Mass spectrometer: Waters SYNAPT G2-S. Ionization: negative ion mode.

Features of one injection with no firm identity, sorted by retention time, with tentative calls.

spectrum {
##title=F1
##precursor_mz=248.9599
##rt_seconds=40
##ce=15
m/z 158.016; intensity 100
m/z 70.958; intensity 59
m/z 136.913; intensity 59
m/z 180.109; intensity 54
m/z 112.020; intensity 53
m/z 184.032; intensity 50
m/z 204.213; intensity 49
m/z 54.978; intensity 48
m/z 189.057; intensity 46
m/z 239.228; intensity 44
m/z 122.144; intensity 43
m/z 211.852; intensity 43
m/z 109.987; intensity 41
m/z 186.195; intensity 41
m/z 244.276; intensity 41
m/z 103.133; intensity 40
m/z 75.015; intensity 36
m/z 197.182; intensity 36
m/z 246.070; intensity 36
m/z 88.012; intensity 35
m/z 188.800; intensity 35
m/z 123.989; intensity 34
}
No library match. Formula: undetermined.

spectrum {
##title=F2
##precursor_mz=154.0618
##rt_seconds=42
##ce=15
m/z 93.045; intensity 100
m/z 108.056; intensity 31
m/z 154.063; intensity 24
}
Ion formula C6H8N3O2-; adduct and structure open. This scan alone may not settle the call.
Peak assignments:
- 93.045: C5H5N2-
- 108.056: C5H6N3-
- 154.063: C6H8N3O2- (precursor)

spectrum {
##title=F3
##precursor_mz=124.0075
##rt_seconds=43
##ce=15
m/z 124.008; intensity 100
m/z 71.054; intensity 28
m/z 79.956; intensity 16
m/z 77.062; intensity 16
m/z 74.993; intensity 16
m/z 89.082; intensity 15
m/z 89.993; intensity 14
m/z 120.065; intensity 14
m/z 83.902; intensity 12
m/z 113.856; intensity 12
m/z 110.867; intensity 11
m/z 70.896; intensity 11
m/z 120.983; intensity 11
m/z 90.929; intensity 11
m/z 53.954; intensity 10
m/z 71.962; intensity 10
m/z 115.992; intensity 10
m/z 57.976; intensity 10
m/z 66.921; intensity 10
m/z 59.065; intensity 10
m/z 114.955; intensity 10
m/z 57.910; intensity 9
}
Tentative composition C2H6NO3S-. Some main peaks are unassigned, so the spectrum may be mixed.

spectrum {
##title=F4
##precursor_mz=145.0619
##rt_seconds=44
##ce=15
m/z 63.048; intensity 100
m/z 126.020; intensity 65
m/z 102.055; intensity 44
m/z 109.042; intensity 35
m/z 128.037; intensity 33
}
Ion C5H9N2O3-, likely [M-H]- of C5H10N2O3; structure open. Some main peaks are unassigned, so the spectrum may be mixed.

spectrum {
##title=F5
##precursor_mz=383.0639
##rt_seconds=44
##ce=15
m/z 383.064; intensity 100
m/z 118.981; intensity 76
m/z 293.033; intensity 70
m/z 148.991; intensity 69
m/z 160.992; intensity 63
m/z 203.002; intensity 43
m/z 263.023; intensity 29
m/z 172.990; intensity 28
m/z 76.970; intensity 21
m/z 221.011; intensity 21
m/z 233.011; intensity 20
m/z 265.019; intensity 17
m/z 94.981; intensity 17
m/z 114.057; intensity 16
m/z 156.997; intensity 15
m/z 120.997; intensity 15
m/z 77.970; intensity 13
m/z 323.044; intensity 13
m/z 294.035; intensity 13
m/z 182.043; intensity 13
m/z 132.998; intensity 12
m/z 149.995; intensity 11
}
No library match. Formula: undetermined. Neutral losses: C2H4O2 to 323.044, C6H10O5 to 221.011, C6H12O6 to 203.002.

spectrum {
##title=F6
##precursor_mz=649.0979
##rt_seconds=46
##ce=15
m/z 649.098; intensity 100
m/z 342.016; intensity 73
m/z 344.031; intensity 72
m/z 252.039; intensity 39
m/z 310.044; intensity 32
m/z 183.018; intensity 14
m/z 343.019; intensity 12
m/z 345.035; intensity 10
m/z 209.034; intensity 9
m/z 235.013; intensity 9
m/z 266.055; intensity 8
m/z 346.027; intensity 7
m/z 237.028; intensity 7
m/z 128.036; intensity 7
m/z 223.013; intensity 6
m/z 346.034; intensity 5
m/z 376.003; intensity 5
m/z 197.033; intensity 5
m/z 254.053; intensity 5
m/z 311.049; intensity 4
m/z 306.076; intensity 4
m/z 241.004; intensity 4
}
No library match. Ranked ion formulas (unconfirmed): C23H25N2O20- 0.14.

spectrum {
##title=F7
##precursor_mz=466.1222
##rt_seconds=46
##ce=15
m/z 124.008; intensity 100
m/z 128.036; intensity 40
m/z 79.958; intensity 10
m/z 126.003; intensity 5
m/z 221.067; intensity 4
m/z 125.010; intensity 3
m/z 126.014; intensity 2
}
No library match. Formula: undetermined.

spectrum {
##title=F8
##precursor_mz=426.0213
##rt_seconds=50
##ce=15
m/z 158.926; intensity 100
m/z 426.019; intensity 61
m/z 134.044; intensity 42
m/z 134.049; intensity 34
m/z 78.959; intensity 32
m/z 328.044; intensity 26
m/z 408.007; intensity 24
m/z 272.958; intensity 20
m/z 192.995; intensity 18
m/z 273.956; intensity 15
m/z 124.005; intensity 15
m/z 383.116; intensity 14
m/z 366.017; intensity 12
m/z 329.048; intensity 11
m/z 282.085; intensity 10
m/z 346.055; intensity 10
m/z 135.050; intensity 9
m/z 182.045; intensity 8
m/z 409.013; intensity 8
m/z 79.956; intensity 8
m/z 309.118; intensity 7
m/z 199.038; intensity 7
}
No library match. Formula: undetermined.

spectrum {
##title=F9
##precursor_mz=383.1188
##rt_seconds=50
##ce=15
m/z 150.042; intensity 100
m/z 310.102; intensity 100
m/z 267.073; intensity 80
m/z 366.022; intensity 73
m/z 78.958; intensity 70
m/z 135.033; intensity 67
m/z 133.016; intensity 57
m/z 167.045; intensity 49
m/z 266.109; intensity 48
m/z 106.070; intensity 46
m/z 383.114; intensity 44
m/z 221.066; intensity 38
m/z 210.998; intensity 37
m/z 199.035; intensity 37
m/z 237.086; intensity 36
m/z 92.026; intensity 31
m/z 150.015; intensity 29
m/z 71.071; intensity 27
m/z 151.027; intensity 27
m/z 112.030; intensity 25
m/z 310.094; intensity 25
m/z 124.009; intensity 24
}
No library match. Formula: undetermined. Neutral losses: C6H10O5 to 221.066.

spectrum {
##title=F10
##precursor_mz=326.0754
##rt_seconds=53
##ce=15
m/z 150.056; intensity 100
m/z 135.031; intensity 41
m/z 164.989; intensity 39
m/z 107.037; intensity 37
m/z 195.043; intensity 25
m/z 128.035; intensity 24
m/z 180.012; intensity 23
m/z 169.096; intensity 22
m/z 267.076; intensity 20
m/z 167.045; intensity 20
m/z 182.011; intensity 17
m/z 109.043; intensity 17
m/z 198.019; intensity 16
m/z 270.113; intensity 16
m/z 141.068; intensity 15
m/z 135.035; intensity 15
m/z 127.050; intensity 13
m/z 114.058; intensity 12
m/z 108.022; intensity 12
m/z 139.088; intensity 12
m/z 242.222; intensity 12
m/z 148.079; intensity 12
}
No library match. Formula: undetermined.

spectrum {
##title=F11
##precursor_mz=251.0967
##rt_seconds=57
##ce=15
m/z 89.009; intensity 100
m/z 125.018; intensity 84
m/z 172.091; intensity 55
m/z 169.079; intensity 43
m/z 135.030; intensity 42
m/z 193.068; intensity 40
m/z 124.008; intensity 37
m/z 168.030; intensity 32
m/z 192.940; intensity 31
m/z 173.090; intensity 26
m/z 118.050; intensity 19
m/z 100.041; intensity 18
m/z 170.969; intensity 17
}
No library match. Formula: undetermined.

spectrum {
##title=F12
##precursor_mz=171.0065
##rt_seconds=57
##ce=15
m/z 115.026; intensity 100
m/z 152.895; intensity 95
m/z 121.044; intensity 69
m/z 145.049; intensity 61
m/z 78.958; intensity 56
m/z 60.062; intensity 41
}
Ion formula C3H8O6P-; adduct and structure open. This scan alone may not settle the call. Some main peaks are unassigned, so the spectrum may be mixed.

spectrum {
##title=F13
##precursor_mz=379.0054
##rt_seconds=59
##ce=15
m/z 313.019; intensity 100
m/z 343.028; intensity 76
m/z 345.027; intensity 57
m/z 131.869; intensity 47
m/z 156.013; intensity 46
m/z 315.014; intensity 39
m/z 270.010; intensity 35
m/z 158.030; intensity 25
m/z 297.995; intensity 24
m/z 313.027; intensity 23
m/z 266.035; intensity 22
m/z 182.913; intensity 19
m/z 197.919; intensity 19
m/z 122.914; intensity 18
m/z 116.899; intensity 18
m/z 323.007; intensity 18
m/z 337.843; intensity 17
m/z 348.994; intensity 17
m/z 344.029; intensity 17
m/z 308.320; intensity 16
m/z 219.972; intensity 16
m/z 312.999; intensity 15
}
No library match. Formula: undetermined.

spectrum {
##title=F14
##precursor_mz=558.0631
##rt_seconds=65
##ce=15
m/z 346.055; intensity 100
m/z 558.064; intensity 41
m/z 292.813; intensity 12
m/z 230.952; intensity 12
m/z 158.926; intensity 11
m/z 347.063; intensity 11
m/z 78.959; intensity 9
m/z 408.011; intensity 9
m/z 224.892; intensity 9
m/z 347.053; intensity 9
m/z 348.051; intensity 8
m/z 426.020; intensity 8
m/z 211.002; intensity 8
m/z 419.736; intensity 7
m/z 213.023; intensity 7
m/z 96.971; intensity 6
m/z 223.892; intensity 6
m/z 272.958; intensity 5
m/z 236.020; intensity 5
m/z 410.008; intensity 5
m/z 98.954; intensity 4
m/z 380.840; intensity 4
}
Likely Adenosine 5'-diphosphoribose, Nc1ncnc2c1ncn2C1OC(COP(=O)(O)OP(=O)(O)OCC2OC(O)C(O)C2O)C(O)C1O or a close isomer (C15H23N5O14P2, [M-H]-). Class: Purine nucleotides.
Structure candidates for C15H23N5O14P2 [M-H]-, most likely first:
- Adenosine 5'-diphosphoribose, Nc1ncnc2c1ncn2C1OC(COP(=O)(O)OP(=O)(O)OCC2OC(O)C(O)C2O)C(O)C1O 0.48
- ribofuranosyl-ADP, Nc1ncnc2c1ncn2C1OC(COP(=O)(O)OP(=O)(O)OC2OC(CO)C(O)C2O)C(O)C1O 0.03
- not listed 0.49
Peak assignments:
- 78.959: O3P-
- 558.064: C15H22N5O14P2- (precursor)

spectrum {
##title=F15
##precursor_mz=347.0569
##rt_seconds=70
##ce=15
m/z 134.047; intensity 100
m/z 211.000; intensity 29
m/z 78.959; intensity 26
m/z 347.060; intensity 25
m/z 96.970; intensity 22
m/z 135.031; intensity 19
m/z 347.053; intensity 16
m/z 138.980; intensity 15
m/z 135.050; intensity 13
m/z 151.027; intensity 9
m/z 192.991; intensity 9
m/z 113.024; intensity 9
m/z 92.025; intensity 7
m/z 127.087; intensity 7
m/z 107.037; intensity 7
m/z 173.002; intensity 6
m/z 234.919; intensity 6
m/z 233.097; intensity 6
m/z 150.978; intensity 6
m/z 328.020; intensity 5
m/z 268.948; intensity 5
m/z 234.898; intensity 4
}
Likely adenosine 5'-monophosphate, Nc1ncnc2c1ncn2C1OC(COP(=O)(O)O)C(O)C1O or a close isomer (C10H14N5O7P, [M-H]-). What was isolated is the M+1 isotope of that ion.

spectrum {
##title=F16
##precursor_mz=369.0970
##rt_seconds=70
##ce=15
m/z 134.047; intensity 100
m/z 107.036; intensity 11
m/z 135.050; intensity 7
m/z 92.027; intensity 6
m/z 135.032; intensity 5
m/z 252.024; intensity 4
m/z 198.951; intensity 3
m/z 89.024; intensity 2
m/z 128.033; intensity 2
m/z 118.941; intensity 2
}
[M-H]- of C13H18N6O5S, probably s-adenosyl-l-cysteine, Nc1ncnc2c1ncn2C1OC(CSCC(N)C(=O)O)C(O)C1O.
Structure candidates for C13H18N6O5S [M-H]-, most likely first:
- s-adenosyl-l-cysteine, Nc1ncnc2c1ncn2C1OC(CSCC(N)C(=O)O)C(O)C1O 0.72
- not listed 0.28
Peak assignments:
- 134.047: C5H4N5- deprotonated adenine
- 135.032: C5H3N4O-

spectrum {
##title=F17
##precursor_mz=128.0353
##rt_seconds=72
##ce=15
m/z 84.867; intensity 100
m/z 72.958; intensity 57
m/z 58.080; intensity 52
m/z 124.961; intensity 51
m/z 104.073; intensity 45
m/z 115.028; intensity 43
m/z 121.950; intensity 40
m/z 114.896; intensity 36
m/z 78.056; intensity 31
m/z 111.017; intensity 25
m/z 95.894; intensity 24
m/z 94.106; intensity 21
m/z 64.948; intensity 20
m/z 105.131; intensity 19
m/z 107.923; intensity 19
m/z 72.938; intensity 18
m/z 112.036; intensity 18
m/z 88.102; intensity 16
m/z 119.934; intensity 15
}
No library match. Formula: undetermined.

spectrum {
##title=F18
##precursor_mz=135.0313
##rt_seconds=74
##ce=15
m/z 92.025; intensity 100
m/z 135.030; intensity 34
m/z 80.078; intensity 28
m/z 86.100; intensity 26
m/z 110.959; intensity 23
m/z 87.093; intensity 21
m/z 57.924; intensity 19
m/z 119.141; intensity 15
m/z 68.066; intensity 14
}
Tentative composition C5H3N4O-.

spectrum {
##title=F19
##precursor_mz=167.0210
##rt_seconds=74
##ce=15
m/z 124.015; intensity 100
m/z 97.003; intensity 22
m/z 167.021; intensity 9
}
Tentatively Uric acid, O=c1[nH]c(=O)c2[nH]c(O)nc2[nH]1 or a related isomer (C5H4N4O3, [M-H]-).
Structure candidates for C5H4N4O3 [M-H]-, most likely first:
- Uric acid, O=c1[nH]c(=O)c2[nH]c(O)nc2[nH]1 0.10
- not listed 0.90
Peak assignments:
- 124.015: C4H2N3O2-
- 167.021: C5H3N4O3- (precursor)

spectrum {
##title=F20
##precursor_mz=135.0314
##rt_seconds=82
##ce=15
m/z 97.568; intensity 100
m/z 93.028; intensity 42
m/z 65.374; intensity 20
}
Tentative composition C5H3N4O-. This scan alone may not settle the call. Some main peaks are unassigned, so the spectrum may be mixed.

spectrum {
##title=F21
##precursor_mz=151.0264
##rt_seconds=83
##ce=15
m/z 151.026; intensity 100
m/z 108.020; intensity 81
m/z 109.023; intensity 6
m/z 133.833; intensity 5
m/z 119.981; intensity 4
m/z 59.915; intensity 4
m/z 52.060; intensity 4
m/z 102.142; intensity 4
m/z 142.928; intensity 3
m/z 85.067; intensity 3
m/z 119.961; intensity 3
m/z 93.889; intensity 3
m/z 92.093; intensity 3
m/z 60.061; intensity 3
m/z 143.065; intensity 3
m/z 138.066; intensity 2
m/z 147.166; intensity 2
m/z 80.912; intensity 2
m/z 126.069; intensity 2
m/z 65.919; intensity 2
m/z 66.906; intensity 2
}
Ion C5H3N4O2-, likely [M-H]- of C5H4N4O2; structure open. This scan alone may not settle the call.
Structure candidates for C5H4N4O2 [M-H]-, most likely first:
- Oxypurinol, O=c1nc2[nH][nH]cc-2c(=O)[nH]1 0.26
- not listed 0.74
Peak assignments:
- 108.020: C4H2N3O-
- 151.026: C5H3N4O2- (precursor)

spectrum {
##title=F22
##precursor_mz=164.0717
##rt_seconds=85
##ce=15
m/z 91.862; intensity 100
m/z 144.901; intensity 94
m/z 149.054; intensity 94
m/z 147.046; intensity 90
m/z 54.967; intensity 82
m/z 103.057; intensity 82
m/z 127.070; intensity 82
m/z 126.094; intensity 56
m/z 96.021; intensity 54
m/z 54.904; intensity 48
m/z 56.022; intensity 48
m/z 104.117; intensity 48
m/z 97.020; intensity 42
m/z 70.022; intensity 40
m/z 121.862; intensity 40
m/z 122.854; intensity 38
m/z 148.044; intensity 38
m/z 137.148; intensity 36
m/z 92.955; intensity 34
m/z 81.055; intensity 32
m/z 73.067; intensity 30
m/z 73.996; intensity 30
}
Tentative composition C9H10NO2-. Some main peaks are unassigned, so the spectrum may be mixed.
